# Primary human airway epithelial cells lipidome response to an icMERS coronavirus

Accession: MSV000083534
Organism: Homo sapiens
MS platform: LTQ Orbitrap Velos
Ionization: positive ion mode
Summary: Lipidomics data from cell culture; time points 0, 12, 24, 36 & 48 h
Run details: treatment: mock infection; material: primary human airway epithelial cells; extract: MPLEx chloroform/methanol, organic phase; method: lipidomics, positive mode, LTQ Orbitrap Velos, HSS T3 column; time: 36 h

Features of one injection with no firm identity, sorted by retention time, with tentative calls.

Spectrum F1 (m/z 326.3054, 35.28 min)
95.086 : 11 [C7H11+], 97.101 : 10 [C7H13+], 109.101 : 6 [C8H13+], 111.117 : 5 [C8H15+], 266.283 : 4 [C18H36N+ (C2H4O2 lost)], 284.295 : 100 [C18H38NO+ (C2H2O lost)], 308.303 : 15
Interpretation: Ion C20H40NO2+, likely [M+H]+ of C20H39NO2; structure open. Estimated probability 0.79.

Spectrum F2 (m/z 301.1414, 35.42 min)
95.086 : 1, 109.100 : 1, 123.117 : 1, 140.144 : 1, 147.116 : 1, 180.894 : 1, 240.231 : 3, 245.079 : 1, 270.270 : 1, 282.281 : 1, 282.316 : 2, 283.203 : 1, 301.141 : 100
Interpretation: Ion formula probably C16H22NaO4+. This spectrum alone may not be enough to confirm it.

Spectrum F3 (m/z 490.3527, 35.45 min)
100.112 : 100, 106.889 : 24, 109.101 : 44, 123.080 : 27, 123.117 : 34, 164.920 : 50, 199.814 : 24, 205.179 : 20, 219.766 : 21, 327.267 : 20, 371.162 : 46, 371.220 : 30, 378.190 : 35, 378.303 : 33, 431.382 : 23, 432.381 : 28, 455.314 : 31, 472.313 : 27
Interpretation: Neutral losses: H2O + NH3 to 455.314. Fragments with one fitting formula: 123.117 C9H15+, 109.101 C8H13+, 100.112 C6H14N+.

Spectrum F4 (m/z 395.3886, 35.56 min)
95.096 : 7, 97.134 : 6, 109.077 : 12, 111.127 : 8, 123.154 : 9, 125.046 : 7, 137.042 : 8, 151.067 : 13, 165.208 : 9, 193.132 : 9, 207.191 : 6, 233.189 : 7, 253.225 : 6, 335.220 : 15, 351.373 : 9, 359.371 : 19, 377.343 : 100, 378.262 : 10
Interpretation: Composition C26H51O2+; not identified further. A better scan would help confirm this. Some main peaks are unassigned, so the spectrum may be mixed.

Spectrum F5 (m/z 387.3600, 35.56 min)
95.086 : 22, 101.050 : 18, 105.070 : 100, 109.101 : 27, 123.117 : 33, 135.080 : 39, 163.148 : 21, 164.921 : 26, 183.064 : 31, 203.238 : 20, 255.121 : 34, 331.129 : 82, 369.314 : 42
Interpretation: Fragments with one fitting formula: 163.148 C12H19+, 123.117 C9H15+, 109.101 C8H13+, 105.070 C8H9+, 95.086 C7H11+.

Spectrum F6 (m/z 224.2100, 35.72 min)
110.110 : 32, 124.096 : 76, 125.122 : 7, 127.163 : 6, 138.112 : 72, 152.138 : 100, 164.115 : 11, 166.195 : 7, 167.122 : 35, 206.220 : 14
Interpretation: Ion formula probably C13H26N3+. A better scan would help confirm this. Some main peaks are unassigned, so the spectrum may be mixed.

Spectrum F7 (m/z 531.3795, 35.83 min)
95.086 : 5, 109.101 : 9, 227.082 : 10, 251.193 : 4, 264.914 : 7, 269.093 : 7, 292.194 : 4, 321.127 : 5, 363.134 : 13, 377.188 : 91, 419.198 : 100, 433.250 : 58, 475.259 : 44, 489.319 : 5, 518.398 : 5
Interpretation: Fragments with one fitting formula: 109.101 C8H13+, 95.086 C7H11+.

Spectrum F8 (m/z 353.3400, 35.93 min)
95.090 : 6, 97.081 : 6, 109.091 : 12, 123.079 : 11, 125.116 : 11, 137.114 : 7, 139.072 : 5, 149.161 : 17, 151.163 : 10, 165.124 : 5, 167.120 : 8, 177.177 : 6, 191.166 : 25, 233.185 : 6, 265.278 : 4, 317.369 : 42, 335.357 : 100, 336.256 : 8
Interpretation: Composition C23H45O2+; not identified further. A better scan would help confirm this. Some main peaks are unassigned, so the spectrum may be mixed.

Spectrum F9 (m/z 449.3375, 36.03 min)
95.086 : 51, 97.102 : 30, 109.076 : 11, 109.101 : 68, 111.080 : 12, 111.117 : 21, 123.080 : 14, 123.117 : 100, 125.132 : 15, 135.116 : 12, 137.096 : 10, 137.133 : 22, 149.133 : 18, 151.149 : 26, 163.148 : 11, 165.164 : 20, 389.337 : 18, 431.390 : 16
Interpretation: Tentative formulas, best first: C26H45N2O4+ (92% of fragment height). The first would be C26H44N2O4 as [M+H]+. Assuming C26H45N2O4+: main product ions: 165.164 C12H21+, 163.148 C12H19+, 151.149 C11H19+, 149.133 C11H17+, 137.133 C10H17+, 137.096 C9H13O+, 135.116 C10H15+, 125.132 C9H17+, 123.117 C9H15+, 123.080 C8H11O+, 111.117 C8H15+, 111.080 C7H11O+, 109.101 C8H13+, 109.076 C6H9N2+, 97.102 C7H13+, 95.086 C7H11+.

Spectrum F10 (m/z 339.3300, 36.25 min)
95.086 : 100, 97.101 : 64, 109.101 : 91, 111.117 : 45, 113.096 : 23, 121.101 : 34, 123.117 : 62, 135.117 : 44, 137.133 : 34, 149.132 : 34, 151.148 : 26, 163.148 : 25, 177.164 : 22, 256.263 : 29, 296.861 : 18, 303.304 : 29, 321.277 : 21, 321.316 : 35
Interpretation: Fragments with one fitting formula: 137.133 C10H17+, 135.117 C10H15+, 123.117 C9H15+, 121.101 C9H13+, 111.117 C8H15+, 109.101 C8H13+, 97.101 C7H13+, 95.086 C7H11+.

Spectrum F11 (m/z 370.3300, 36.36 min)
95.086 : 100 [C7H11+], 97.101 : 55 [C7H13+], 107.085 : 7 [C8H11+], 109.101 : 79 [C8H13+], 111.117 : 23 [C8H15+], 121.101 : 7 [C9H13+], 123.117 : 32 [C9H15+], 135.117 : 8 [C10H15+], 137.132 : 10 [C10H17+], 147.117 : 9 [C11H15+], 151.148 : 7 [C11H19+], 161.132 : 7 [C12H17+], 165.163 : 8 [C12H21+], 183.174 : 16 [C12H23O+ (C10H21NO2 lost)], 324.327 : 17 [C21H42NO+ (CH2O2 lost)], 325.331 : 7, 340.358 : 21, 352.361 : 25
Interpretation: Tentatively Gly-C20:0, CCCCCCCCCCCCCCCCCCCC(=O)NCC(=O)O or a related isomer (C22H43NO3, [M+H]+). Estimated probability 0.53.

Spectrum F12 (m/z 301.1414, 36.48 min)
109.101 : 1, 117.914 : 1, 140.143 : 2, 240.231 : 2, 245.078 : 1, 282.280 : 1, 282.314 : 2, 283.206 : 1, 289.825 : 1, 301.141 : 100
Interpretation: Neutral losses: C4H8 to 245.078. Fragments with one fitting formula: 140.143 C9H18N+, 109.101 C8H13+.

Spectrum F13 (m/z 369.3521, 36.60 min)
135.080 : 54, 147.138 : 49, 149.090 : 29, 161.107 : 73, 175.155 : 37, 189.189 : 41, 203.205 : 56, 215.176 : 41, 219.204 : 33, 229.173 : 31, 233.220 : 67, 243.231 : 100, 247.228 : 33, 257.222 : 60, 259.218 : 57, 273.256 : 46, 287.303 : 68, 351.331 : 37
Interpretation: Composition C27H45+; not identified further. A better scan would help confirm this. Some main peaks are unassigned, so the spectrum may be mixed.

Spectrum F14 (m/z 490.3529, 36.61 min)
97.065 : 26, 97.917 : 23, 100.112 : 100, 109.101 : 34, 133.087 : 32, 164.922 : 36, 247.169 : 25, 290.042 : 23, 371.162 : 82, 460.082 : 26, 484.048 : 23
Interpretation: Fragments with one fitting formula: 133.087 C6H13O3+, 109.101 C8H13+, 100.112 C6H14N+. Possible markers: 133.087 (polyethylene glycol unit).

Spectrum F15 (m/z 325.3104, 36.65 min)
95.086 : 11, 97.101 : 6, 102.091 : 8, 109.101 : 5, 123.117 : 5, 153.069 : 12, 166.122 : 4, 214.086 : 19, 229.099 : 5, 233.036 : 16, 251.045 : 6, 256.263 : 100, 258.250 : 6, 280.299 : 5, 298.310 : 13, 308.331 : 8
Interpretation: Composition C21H41O2+; not identified further. A better scan would help confirm this. Some main peaks are unassigned, so the spectrum may be mixed.
